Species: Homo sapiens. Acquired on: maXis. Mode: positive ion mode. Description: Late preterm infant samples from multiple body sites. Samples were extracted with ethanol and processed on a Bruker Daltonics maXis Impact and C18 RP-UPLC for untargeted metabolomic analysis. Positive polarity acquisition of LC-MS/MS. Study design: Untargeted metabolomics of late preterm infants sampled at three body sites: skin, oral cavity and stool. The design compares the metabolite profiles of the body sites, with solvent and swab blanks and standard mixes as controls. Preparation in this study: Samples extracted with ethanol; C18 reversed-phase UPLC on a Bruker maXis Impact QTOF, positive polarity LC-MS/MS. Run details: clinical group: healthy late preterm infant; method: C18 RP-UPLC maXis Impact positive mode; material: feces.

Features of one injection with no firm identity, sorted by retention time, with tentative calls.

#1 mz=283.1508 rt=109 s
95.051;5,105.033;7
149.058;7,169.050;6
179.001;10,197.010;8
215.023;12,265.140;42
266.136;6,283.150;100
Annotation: Candidate ion formulas, none certain: C15H23O5+ 0.58; C10H23N2O7+ 0.17. Top candidate: [M+H]+ of C15H22O5. Under C15H23O5+: peaks explained: 265.140 C15H21O4+, 169.050 C8H9O4+, 149.058 C9H9O2+, 105.033 C7H5O+. Losses from the precursor: H2O to 265.140.

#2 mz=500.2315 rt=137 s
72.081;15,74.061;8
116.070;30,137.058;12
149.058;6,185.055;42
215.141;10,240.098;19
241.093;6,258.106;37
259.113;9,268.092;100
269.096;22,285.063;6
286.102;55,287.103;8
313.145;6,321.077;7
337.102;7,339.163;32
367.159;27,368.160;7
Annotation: Small ions: 116.070 C5H10NO2+, 74.061 C3H8NO+, 72.081 C4H10N+.

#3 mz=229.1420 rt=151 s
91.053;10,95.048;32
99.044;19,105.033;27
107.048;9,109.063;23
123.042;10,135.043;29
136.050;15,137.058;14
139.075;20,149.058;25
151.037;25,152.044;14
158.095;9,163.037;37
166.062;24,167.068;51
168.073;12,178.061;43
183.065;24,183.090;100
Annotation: Tentative composition C12H21O4+. Another ion of the same compound would help confirm this. Much of the strong signal is not assigned to this ion.

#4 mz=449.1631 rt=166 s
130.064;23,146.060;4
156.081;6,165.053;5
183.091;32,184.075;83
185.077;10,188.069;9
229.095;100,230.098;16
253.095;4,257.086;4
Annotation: Candidate ion formulas, none certain: C24H25N4O3S+ 0.28; C27H21N4O3+ 0.16.

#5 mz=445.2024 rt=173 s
111.043;9 "C6H7O2+",145.100;6 "C11H13+"
147.080;5 "C10H11O+",159.079;9 "C11H11O+"
159.116;10 "C12H15+",173.131;5 "C13H17+"
175.074;10 "C11H11O2+",187.110;12 "C13H15O+"
189.090;8 "C12H13O2+",193.084;28 "C11H13O3+"
199.108;11,201.125;6 "C14H17O+"
211.110;6 "C15H15O+",217.120;10 "C14H17O2+"
229.121;7 "C15H17O2+",247.131;24 "C15H19O3+"
248.133;5,265.141;100 "C15H21O4+"
266.144;14
Annotation: [M+H]+ of C21H32O10; a weak lead is dihydrophaseic acid 4-O-glucoside, CC(C=CC1(O)C2(C)COC1(C)CC(OC1OC(CO)C(O)C(O)C1O)C2)=CC(=O)O or something close to it. Class: Prenol lipids. (p = 0.69).
Structure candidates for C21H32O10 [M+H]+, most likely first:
  dihydrophaseic acid 4-O-glucoside, CC(C=CC1(O)C2(C)COC1(C)CC(OC1OC(CO)C(O)C(O)C1O)C2)=CC(=O)O: 0.69
  CC1C2(OC3OC(CO)C(O)C(O)C3O)CC34CC(=O)OC3(CC(O)C4C)C1(C)CO2: 0.09
  not listed: 0.22

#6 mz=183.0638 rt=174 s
65.040;9 "C5H5+",77.038;12 "C6H5+"
81.069;8 "C6H9+",94.043;13
95.048;100 "C6H7O+ (loss of C3H4O3)",96.055;8
97.028;18 "C5H5O2+ (loss of C4H6O2)",97.968;11
98.033;11,105.043;68
105.068;8,108.021;20
110.034;11,115.054;33
123.005;11,123.043;17 "C7H7O2+ (loss of C2H4O2)"
125.023;76 "C6H5O3+ (loss of C3H6O)",137.024;9 "C7H5O3+ (loss of C2H6O)"
140.046;84,142.063;13
155.065;9,168.068;13
Annotation: [M+H]+ of C9H10O4; a weak lead is Syringaldehyde, COc1cc(C=O)cc(OC)c1O or something close to it. Class: Phenols. (p = 0.60).
Structure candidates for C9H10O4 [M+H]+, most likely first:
  Syringaldehyde, COc1cc(C=O)cc(OC)c1O: 0.37
  not listed: 0.63

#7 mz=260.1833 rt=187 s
85.027;100 "C4H5O2+",95.086;6 "C7H11+"
99.043;10 "C5H7O2+",99.079;4 "C6H11O+"
107.084;7 "C8H11+",111.040;4
121.062;6,121.100;5 "C9H13+"
137.096;6 "C9H13O+",144.099;9
147.079;8 "C10H11O+",149.095;11 "C10H13O+"
151.039;5,156.078;4
159.089;12,161.093;7
179.108;6 "C11H15O2+ (loss of C2H11NO2)",201.107;7
207.095;7,207.132;7
260.181;10
Annotation: Tentative composition C13H26NO4+. (p = 0.74)

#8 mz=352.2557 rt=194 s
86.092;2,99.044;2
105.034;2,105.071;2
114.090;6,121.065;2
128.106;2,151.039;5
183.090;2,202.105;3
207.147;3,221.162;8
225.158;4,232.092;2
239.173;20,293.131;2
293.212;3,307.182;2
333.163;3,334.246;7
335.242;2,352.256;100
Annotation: Candidate ion formulas, none certain: C19H34N3O3+ 0.64. Top candidate: [M+H]+ of C19H33N3O3. Under C19H34N3O3+: fragments: 334.246 C19H32N3O2+, 293.212 C18H29O3+, 239.173 C13H23N2O2+, 225.158 C12H21N2O2+, 221.162 C13H21N2O+, 207.147 C12H19N2O+, 183.090 C12H11N2+, 151.039 C8H7O3+, 128.106 C7H14NO+, 121.065 C8H9O+, 114.090 C6H12NO+, 105.071 C8H9+, 105.034 C7H5O+, 99.044 C5H7O2+. Losses from the precursor: H2O to 334.246.

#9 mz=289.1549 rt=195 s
105.032;4 "C7H5O+",109.063;5 "C7H9O+"
121.063;10 "C8H9O+",130.064;37 "C9H8N+"
132.043;16 "C8H6NO+",132.079;6 "C9H10N+"
135.079;6 "C9H11O+",144.100;12 "C7H14NO2+"
146.056;7,147.115;5 "C11H15+"
156.101;10 "C8H14NO2+",157.076;5 "C10H9N2+"
158.058;100 "C10H8NO+",159.062;12
160.073;22,175.085;9 "C10H11N2O+"
176.067;6,186.053;5 "C11H8NO2+"
215.021;5,243.146;42 "C15H19N2O+ (loss of CH2O2)"
244.147;6,289.152;20 "precursor"
Annotation: C16H21N2O3+; most likely C16H20N2O3 as [M+H]+. No structure assigned. Class: Carboxylic acids and derivatives. (p = 0.77)

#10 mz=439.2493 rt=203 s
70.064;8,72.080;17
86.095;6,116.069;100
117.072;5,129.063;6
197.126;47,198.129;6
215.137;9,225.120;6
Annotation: Small ions: 116.069 C5H10NO2+, 86.095 C5H12N+, 72.080 C4H10N+, 70.064 C4H8N+.

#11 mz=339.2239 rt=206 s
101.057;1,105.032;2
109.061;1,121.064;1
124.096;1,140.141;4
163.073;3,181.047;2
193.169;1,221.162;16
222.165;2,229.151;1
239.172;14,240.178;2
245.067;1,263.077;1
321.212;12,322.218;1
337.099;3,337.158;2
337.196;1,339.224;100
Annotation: Losses from the precursor: H2O to 321.212. Small ions: 140.141 C9H18N+.

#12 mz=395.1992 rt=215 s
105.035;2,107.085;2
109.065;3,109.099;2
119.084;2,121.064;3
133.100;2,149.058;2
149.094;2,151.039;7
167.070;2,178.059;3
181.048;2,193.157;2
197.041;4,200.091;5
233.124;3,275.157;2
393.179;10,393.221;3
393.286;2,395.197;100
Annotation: Candidate ion formulas, none certain: C20H31N2O4S+ 0.10.

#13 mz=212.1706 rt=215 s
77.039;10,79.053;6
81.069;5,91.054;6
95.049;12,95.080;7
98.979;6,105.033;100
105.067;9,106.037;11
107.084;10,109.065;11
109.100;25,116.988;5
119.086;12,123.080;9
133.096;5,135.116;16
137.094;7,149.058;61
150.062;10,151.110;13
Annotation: Tentative composition C13H23O2+. The selected precursor is its M+1 isotope peak.

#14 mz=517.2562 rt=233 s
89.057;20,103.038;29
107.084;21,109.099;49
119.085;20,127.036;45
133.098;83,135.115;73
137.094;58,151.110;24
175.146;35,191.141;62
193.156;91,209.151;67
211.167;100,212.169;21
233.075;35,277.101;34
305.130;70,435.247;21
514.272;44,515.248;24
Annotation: Ion formula C25H39O11+; adduct and structure open. The selected precursor is its M+2 isotope peak. (p = 0.94)

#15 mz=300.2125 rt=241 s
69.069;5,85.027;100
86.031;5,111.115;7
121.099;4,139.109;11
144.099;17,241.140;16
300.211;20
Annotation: Losses from the precursor: C3H9N to 241.140. Small ions: 111.115 C8H15+.

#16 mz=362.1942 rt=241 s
93.070;8 "C7H9+",95.084;9
105.032;83,107.083;5
109.061;5 "C5H10NaO+",110.068;10
121.063;5,121.099;6
135.080;9,139.074;8
149.095;8,153.089;6
163.073;100,163.108;6 "C9H16NaO+"
164.077;8,167.066;7 "C7H12NaO3+"
187.143;5,221.161;9
230.119;7,231.090;5
359.236;6,360.234;7
Annotation: Tentative composition C18H29NNaO5+. Another ion of the same compound would help confirm this. (p = 0.70)

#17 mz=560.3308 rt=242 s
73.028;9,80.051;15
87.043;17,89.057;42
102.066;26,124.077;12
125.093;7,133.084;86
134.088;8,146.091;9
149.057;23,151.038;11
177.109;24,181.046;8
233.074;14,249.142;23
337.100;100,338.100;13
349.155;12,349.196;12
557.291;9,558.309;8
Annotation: Small ions: 87.043 C4H7O2+, 73.028 C3H5O2+.

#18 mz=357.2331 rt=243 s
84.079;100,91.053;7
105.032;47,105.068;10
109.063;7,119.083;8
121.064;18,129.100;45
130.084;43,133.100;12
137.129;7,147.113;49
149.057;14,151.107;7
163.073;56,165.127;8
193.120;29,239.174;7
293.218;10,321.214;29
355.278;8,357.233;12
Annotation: Losses from the precursor: 2 H2O to 321.214. Small ions: 84.079 C5H10N+. Often a marker: 84.079 (lysine or pipecolate immonium); isomers are possible.

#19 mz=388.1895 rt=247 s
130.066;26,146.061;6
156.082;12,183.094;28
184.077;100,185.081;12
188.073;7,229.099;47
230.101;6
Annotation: Candidate ion formulas, none certain: C18H31NO6P+ 0.17; C17H30N3O5S+ 0.14.

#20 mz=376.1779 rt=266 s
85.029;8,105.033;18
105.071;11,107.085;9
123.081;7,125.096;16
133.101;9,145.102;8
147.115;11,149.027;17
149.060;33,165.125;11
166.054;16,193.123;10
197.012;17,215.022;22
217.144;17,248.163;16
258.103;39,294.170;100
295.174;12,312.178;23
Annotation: Candidate ion formulas, none certain: C17H30NO6S+ 0.23. Small ions: 85.029 C4H5O2+.

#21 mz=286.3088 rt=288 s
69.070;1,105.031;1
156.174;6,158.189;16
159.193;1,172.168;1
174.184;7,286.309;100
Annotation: Candidate ion formulas, none certain: C18H40NO+ 0.44. Small ions: 174.184 C10H24NO+, 158.189 C10H24N+, 156.174 C10H22N+, 69.070 C5H9+.

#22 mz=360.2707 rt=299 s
83.085;9 "C6H11+",85.028;86 "C4H5O2+"
93.068;5 "C7H9+",97.099;7
105.032;81 "C7H5O+",111.080;6 "C7H11O+"
121.064;8 "C8H9O+",123.079;5 "C8H11O+"
133.100;6 "C10H13+",135.042;12 "C8H7O2+"
135.115;5 "C10H15+",144.100;12 "C7H14NO2+"
145.047;15 "C6H9O4+",145.100;8 "C11H13+"
149.059;8 "C9H9O2+",163.074;100 "C10H11O2+"
163.146;7 "C12H19+",164.077;11
179.068;6 "C10H11O3+",181.157;5 "C12H21O+"
283.191;6 "C16H27O4+ (loss of C3H11NO)",360.271;69 "precursor"
Annotation: C19H38NO5+; most likely C19H37NO5 as [M+H]+. No structure assigned. (p = 0.88)
